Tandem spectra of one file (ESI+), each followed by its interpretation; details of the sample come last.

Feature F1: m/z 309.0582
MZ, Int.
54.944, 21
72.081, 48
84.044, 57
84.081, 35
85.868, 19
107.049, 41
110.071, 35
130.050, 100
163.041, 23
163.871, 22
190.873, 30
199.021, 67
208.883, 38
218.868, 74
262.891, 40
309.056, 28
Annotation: Low-mass fragments fit 130.050 C5H8NO3+, 110.071 C5H8N3+, 84.081 C5H10N+, 84.044 C4H6NO+, 72.081 C4H10N+. Often a marker: 110.071 (histidine immonium), 84.081 (lysine or pipecolate immonium), 84.044 (glutamate or glutamine fragment); isomers are possible. No confident formula. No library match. Observed at 291 s. CE 32.

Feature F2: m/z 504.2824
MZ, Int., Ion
70.065, 66, C4H8N+
72.081, 24, C4H10N+
84.045, 37, C4H6NO+
84.081, 30, C5H10N+
86.097, 18, C5H12N+
98.060, 29, C5H8NO+
110.072, 69, C5H8N3+
116.070, 19, C5H10NO2+
126.056, 48, C6H8NO2+
129.103, 22, C6H13N2O+
185.092, 27, C8H13N2O3+
195.113, 31, C10H15N2O2+
213.124, 94, C10H17N2O3+
310.176, 100, C15H24N3O4+
407.228, 41, C20H31N4O5+ (loss of C5H7NO)
484.212, 14, 
490.226, 38, 
504.281, 84, precursor
Annotation: Likely O=C(O)C1CCCN1C(=O)C1CCCN1C(=O)C1CCCN1C(=O)C1CCCN1C(=O)C1CCCN1 or a close isomer (C25H37N5O6, [M+H]+). Estimated probability 0.75. The spectrum may be mixed. Observed at 296 s. CE 32.
Chance of each structure for C25H37N5O6 [M+H]+: O=C(O)C1CCCN1C(=O)C1CCCN1C(=O)C1CCCN1C(=O)C1CCCN1C(=O)C1CCCN1, p=0.75 | other, p=0.25

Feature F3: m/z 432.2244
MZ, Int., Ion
70.065, 14, C4H8N+
72.081, 18, C4H10N+
84.045, 26, C4H6NO+
84.081, 27, C5H10N+
86.097, 58, C5H12N+
87.056, 28, C3H7N2O+
88.040, 20, C3H6NO2+
110.071, 93, C5H8N3+
129.103, 16, C6H13N2O+
141.103, 17, C7H13N2O+
170.046, 15, 
183.115, 16, 
187.072, 28, C7H11N2O4+
201.124, 100, C9H17N2O3+
204.099, 30, C7H14N3O4+
229.119, 33, C10H17N2O4+
251.151, 29, C12H19N4O2+
319.141, 15, C15H19N4O4+
Annotation: Ion formula probably C21H30N5O5+. The call may need more than this one scan. Estimated probability 0.68. Observed at 291 s. CE 32.

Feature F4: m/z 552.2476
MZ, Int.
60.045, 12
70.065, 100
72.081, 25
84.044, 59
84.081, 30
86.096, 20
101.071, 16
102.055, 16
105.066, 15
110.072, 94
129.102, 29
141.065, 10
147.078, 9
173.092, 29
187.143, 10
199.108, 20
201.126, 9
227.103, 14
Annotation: Low-mass fragments fit 173.092 C7H13N2O3+, 129.102 C6H13N2O+, 110.072 C5H8N3+, 105.066 C3H9N2O2+, 102.055 C4H8NO2+, 101.071 C4H9N2O+, 84.081 C5H10N+, 84.044 C4H6NO+, 72.081 C4H10N+, 70.065 C4H8N+, 60.045 C2H6NO+. Often a marker: 110.072 (histidine immonium), 84.081 (lysine or pipecolate immonium), 84.044 (glutamate or glutamine fragment); isomers are possible. No confident formula. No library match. The spectrum may be mixed. Observed at 289 s. CE 32.

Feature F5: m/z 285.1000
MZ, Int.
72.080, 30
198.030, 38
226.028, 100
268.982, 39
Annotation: The ion is C14H18KN2O2+. Another ion of the same compound would help confirm this. Observed at 289 s. CE 32.

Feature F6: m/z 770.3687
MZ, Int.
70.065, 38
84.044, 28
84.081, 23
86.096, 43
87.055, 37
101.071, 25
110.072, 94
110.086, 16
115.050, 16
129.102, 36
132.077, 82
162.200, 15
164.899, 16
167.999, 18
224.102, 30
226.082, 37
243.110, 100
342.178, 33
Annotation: Low-mass fragments fit 115.050 C4H7N2O2+, 101.071 C4H9N2O+, 87.055 C3H7N2O+, 86.096 C5H12N+, 84.081 C5H10N+, 84.044 C4H6NO+, 70.065 C4H8N+. Often a marker: 86.096 (leucine or isoleucine immonium), 84.081 (lysine or pipecolate immonium), 84.044 (glutamate or glutamine fragment); isomers are possible. No confident formula. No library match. The spectrum may be mixed. Observed at 294 s. CE 32.

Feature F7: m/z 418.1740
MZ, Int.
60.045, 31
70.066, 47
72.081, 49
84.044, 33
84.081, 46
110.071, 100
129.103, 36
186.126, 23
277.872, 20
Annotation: Low-mass fragments fit 129.103 C6H13N2O+, 110.071 C5H8N3+, 84.081 C5H10N+, 84.044 C4H6NO+, 72.081 C4H10N+, 70.066 C4H8N+, 60.045 C2H6NO+. Often a marker: 110.071 (histidine immonium), 84.081 (lysine or pipecolate immonium), 84.044 (glutamate or glutamine fragment); isomers are possible. Ranked ion formulas (unconfirmed): C22H25N3NaO4+ 0.09. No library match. The spectrum may be mixed. Observed at 294 s. CE 32.

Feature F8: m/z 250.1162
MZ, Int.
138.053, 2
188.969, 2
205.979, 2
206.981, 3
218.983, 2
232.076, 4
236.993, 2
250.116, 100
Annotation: The ion is C10H17N3NaO3+. Another ion of the same compound would help confirm this. Observed at 291 s. CE 32.

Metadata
Sample origin: Homo sapiens
Mass spectrometer: Thermo Q Exactive HF-X Orbitrap
Sample metadata: material: seminal plasma; clinical group: low semen quality; birth outcome: Live birth; seminal quality: LSQ; chromatography: Reversed phase; Acquity UPLC HSS T3 C18 (100 x 2.1mm, 1.8um)
Dataset: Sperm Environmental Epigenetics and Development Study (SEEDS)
